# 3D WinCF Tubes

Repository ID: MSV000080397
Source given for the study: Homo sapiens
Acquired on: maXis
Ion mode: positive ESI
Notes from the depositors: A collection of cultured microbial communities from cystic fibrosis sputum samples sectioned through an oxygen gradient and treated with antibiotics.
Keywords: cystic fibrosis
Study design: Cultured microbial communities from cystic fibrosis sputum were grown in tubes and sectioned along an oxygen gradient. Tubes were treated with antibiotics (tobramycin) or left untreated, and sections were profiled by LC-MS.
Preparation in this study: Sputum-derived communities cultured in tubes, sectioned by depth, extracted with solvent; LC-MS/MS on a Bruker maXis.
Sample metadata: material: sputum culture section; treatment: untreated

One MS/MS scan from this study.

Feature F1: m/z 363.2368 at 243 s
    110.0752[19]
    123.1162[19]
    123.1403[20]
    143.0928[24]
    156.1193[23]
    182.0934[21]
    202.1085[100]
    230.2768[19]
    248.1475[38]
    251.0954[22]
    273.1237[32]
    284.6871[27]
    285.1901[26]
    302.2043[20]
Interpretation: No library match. No formula scored well. Mass differences fit C6H6 to 285.1901. Small ions: 123.1162 C9H15+.
